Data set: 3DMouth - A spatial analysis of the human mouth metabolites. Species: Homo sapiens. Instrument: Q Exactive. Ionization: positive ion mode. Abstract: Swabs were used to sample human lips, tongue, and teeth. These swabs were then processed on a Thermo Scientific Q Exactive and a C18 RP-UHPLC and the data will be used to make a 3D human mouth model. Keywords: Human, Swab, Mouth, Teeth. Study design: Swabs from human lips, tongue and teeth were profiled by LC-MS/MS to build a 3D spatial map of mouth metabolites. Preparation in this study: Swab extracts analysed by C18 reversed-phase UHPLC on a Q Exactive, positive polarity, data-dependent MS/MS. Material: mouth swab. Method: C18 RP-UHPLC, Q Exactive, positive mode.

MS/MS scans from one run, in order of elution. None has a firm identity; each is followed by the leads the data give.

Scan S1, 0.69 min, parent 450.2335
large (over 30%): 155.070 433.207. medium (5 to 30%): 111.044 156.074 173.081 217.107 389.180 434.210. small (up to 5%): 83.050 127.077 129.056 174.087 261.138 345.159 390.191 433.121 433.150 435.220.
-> Peaks explained: 433.207 C20H33O10+, 217.107 C10H17O5+. Likely 1,4,7,14,17,20-hexaoxacyclohexacosane-8,13,21,26-tetrone, O=C1CCCCC(=O)OCCOCCOC(=O)CCCCC(=O)OCCOCCO1 (C20H32O10, [M+NH4]+). Likely class: Carboxylic acids and derivatives. Confidence 0.74.
Structure candidates for C20H32O10 [M+NH4]+, most likely first: 1,4,7,14,17,20-hexaoxacyclohexacosane-8,13,21,26-tetrone, O=C1CCCCC(=O)OCCOCCOC(=O)CCCCC(=O)OCCOCCO1: 74% | none of these: 26%

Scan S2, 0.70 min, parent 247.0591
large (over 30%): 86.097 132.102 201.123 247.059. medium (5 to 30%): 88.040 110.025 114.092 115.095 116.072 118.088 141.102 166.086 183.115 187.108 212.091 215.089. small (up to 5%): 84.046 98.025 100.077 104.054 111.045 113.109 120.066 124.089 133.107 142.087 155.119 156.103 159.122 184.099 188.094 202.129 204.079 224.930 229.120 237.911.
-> Best ion formula, uncertain: C9H12KN4O2+. This ion alone may not settle the call.

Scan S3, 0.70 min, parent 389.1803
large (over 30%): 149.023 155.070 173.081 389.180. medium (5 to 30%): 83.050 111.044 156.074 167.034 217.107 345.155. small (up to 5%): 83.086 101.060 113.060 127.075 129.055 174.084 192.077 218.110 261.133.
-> Peaks explained: 217.107 C10H17O5+, 167.034 C8H7O4+, 149.023 C8H5O3+, 111.044 C6H7O2+. Tentatively 1,4,7,14,17-pentaoxacyclotricosane-8,13,18,23-tetrone, O=C1CCCCC(=O)OCCOC(=O)CCCCC(=O)OCCOCCO1 (C18H28O9, [M+H]+). Confidence 0.65.
Structure candidates for C18H28O9 [M+H]+, most likely first: 1,4,7,14,17-pentaoxacyclotricosane-8,13,18,23-tetrone, O=C1CCCCC(=O)OCCOC(=O)CCCCC(=O)OCCOCCO1: 65% | none of these: 35%

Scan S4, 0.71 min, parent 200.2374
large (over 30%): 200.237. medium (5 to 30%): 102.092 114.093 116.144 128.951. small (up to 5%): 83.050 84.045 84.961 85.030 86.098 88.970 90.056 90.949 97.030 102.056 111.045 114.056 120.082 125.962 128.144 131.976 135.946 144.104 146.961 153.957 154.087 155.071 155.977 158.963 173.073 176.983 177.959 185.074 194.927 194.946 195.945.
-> Composition C13H30N+; not identified further.

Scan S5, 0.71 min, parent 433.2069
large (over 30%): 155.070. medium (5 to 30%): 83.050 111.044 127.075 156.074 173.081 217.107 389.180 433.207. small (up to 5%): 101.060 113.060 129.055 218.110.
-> Main product ions: 389.180 C18H29O9+, 217.107 C10H17O5+, 111.044 C6H7O2+. Tentatively 1,4,7,14,17,20-hexaoxacyclohexacosane-8,13,21,26-tetrone, O=C1CCCCC(=O)OCCOCCOC(=O)CCCCC(=O)OCCOCCO1 (C20H32O10, [M+H]+). Likely class: Carboxylic acids and derivatives. Confidence 0.67.
Structure candidates for C20H32O10 [M+H]+, most likely first: 1,4,7,14,17,20-hexaoxacyclohexacosane-8,13,21,26-tetrone, O=C1CCCCC(=O)OCCOCCOC(=O)CCCCC(=O)OCCOCCO1: 67% | none of these: 33%

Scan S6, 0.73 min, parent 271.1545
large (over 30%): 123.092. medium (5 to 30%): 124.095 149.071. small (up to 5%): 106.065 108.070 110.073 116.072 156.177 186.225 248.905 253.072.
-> Fragments: 149.071 C8H9N2O+, 123.092 C7H11N2+. C15H19N4O+; most likely C15H18N4O as [M+H]+. No structure assigned. Likely class: Benzene and substituted derivatives. Confidence 0.90.
Structure candidates for C15H18N4O [M+H]+, most likely first: 1,3-bis(5-amino-2-methylphenyl)urea, Cc1ccc(N)cc1NC(=O)Nc1cc(N)ccc1C: 11% | 1,3-bis(3-amino-4-methylphenyl)urea, Cc1ccc(NC(=O)Nc2ccc(C)c(N)c2)cc1N: 11% | 1,3-bis(3-amino-2-methylphenyl)urea, Cc1c(N)cccc1NC(=O)Nc1cccc(N)c1C: 6% | 1-(3-amino-4-methylphenyl)-3-(5-amino-2-methylphenyl)urea, Cc1ccc(NC(=O)Nc2cc(N)ccc2C)cc1N: 4% | none of these: 68%

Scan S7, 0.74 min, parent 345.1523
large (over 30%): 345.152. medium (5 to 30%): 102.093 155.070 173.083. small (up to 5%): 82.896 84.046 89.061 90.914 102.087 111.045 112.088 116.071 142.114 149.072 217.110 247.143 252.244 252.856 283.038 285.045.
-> Composition C14H26NaO8+; not identified further. This ion alone may not settle the call.

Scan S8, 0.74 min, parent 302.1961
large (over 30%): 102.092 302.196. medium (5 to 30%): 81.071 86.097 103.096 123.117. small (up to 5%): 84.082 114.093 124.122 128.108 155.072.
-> C15H28NO5+; most likely C15H27NO5 as [M+H]+. No structure assigned. A better scan would help confirm this. Confidence 0.78.
Structure candidates for C15H27NO5 [M+H]+, most likely first: CC1(C)CC(O)CC(C)(C)N1CCOC(=O)CCC(=O)O: 42% | none of these: 58%

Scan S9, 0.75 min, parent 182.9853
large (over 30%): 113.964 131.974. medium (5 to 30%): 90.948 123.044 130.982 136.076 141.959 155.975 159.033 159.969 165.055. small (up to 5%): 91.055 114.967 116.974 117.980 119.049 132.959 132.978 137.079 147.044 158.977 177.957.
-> Reads as iron adduct ion (FeC5H7N2O2+). Confidence 0.77.

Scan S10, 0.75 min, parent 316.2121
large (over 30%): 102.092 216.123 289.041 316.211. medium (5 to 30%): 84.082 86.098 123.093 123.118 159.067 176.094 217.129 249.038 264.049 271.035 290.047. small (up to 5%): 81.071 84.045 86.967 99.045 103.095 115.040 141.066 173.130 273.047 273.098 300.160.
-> Best ion formula, uncertain: C16H30NO5+. A better scan would help confirm this.

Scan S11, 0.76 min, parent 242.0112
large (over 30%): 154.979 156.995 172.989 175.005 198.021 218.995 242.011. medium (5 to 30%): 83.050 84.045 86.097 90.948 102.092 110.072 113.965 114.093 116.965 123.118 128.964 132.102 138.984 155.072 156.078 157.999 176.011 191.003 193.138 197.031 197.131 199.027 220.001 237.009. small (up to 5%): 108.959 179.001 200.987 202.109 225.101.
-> Reads as iron adduct ion (FeC8H12NO4+). Confidence 0.91.

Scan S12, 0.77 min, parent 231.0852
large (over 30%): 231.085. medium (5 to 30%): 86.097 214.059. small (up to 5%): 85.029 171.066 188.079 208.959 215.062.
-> Neutral losses: NH3 to 214.059, HNCO to 188.079. Main product ions: 214.059 C9H9N3NaO2+, 188.079 C8H11N3NaO+. C9H12N4NaO2+; most likely C9H12N4O2 as [M+Na]+. No structure assigned. Confidence 0.80.

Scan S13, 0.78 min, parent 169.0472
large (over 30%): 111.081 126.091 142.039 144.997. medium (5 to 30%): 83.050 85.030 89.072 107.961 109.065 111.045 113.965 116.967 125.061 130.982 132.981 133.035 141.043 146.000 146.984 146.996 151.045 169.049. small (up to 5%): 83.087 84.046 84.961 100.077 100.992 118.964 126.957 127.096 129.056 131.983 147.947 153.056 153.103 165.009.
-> Best ion formula, uncertain: C6H10NaO4+. A better scan would help confirm this. Much of the strong signal is not assigned to this ion.

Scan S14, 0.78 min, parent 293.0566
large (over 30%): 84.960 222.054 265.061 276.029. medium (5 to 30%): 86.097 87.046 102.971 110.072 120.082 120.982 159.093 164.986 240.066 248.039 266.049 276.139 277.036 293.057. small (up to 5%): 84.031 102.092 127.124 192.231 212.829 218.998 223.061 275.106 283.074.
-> Reads as iron adduct ion (FeC10H18N2O3Na+). Confidence 0.59.

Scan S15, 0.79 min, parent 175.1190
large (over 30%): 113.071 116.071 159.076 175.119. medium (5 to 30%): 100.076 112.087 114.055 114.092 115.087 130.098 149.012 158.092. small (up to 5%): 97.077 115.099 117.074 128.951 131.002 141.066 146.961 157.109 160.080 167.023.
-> Neutral losses: NH3 to 158.092, CH3NO to 130.098. Fragments: 116.071 C5H10NO2+, 113.071 C5H9N2O+. Composition C6H15N4O2+; not identified further. Confidence 0.92.

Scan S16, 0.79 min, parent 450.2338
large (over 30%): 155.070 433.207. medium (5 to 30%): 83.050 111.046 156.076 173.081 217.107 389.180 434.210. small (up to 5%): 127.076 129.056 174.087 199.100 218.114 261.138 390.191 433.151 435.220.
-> Fragment formulas: 433.207 C20H33O10+, 389.180 C18H29O9+, 217.107 C10H17O5+, 83.050 C5H7O+. Likely 1,4,7,14,17,20-hexaoxacyclohexacosane-8,13,21,26-tetrone, O=C1CCCCC(=O)OCCOCCOC(=O)CCCCC(=O)OCCOCCO1 (C20H32O10, [M+NH4]+). Likely class: Carboxylic acids and derivatives. Confidence 0.74.
Structure candidates for C20H32O10 [M+NH4]+, most likely first: 1,4,7,14,17,20-hexaoxacyclohexacosane-8,13,21,26-tetrone, O=C1CCCCC(=O)OCCOCCOC(=O)CCCCC(=O)OCCOCCO1: 74% | none of these: 26%
